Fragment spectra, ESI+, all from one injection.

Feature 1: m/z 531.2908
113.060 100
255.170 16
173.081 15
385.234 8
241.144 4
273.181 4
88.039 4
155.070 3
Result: Ranked ion formulas (unconfirmed): C25H43N2O10+, score 0.50. Under C25H43N2O10+: assigned ions: 385.234 C19H33N2O6+, 273.181 C13H25N2O4+, 255.170 C13H23N2O3+, 241.144 C13H21O4+, 173.081 C8H13O4+, 113.060 C6H9O2+. It comes off at 4.1 min.

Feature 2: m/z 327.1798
113.060 100 C6H9O2+
145.086 34 C7H13O3+ (C10H14O3 lost)
121.065 34 C8H9O+
189.091 28
101.060 9 C5H9O2+
89.060 9 C4H9O2+
93.070 7 C7H9+
165.091 6 C10H13O2+ (C7H14O4 lost)
295.154 5 C16H23O5+ (CH4O lost)
133.086 5 C6H13O3+ (C11H14O3 lost)
145.065 3
Result: Best ion formula, uncertain: C17H27O6+. Confidence 0.63. It comes off at 4.2 min.

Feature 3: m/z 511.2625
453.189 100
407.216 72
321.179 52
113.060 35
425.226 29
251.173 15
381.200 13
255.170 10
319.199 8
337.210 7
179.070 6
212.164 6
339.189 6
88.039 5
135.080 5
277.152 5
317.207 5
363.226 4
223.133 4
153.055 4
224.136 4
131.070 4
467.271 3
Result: By mass alone: 135.080 C9H11O+, 113.060 C6H9O2+, 88.039 C3H6NO2+. It comes off at 4.1 min.

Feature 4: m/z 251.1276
189.091 100 C12H13O2+ (C2H6O2 lost)
145.065 32 C10H9O+ (C4H10O3 lost)
161.096 17 C11H13O+ (C3H6O3 lost)
113.060 15 C6H9O2+ (C8H10O2 lost)
163.075 14 C10H11O2+ (C4H8O2 lost)
117.070 8 C9H9+ (C5H10O4 lost)
171.081 7 C12H11O+ (C2H8O3 lost)
89.060 6
133.065 6 C9H9O+ (C5H10O3 lost)
251.128 4 C14H19O4+ precursor
147.080 4
Result: Ion C14H19O4+, likely [M+H]+ of C14H18O4; structure open. Confidence 0.77. It comes off at 4.2 min.
Chance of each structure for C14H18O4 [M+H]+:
- O=C1CCCc2cc(OCCOCCO)ccc21, p=8%
- O=C1CCCc2c(OCCOCCO)cccc21 (in silico), p=7%
- none of these, p=85%

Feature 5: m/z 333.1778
333.178 100 C16H26N2NaO4+ precursor
113.060 44 C6H9O2+
114.063 17
149.096 17 C10H13O+ (C6H13N2NaO3 lost)
247.142 14 C12H20N2NaO2+ (C4H6O2 lost)
209.117 12 C12H17O3+ (C4H9N2NaO lost)
177.091 10 C11H13O2+ (C5H13N2NaO2 lost)
301.164 10
121.101 10 C9H13+
181.122 9 C11H17O2+ (C5H9N2NaO2 lost)
115.064 9
129.091 5 C7H13O2+
289.189 4 C15H26N2NaO2+ (CO2 lost)
241.143 3 C13H21O4+ (C3H5N2Na lost)
280.235 3
213.149 2 C12H21O3+ (C4H5N2NaO lost)
273.170 2
165.074 2
225.161 2
164.071 2 C9H10NO2+ (C7H16NNaO2 lost)
121.065 1
245.162 1
Result: Best ion formula, uncertain: C16H26N2NaO4+. Confidence 0.75. It comes off at 4.1 min.

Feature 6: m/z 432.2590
113.060 100 C6H9O2+
145.086 60 C7H13O3+
121.065 56 C8H9O+
101.060 25 C5H9O2+
165.091 25 C10H13O2+
383.207 12 C20H31O7+ (CH7NO lost)
93.070 9 C7H9+
209.117 8 C12H17O3+
189.091 4
251.128 4
89.060 4
432.260 4 C21H38NO8+ precursor
147.081 3
Result: Best ion formula, uncertain: C21H38NO8+. The call may need more than this one scan. Confidence 0.55. It comes off at 4.1 min.

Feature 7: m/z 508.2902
179.106 100 C11H15O2+
135.080 43 C9H11O+
113.060 43 C6H9O2+
223.133 18 C13H19O3+
131.070 6 C6H11O3+
161.096 4 C11H13O+
107.049 4
175.096 4
Result: Ion C27H42NO8+, likely [M+NH4]+ of C27H38O8; structure open. Confidence 0.87. It comes off at 4.2 min.

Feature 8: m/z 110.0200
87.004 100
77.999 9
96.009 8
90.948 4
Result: Probably not a sample metabolite as such: magnesium adduct ion, MgC2H4N3O+. A better scan would help confirm this. Confidence 0.90. It comes off at 4.2 min.

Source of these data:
Species: Homo sapiens
MS platform: Q Exactive
Preparation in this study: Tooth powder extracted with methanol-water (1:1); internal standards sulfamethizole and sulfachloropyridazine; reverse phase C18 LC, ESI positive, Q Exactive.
Extract: methanol-water (1:1)
Method: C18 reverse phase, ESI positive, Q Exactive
Material: tooth powder
Clinical group: no disease reported
Title: phase2 1000 teeth
Tags: Teeth, Stains
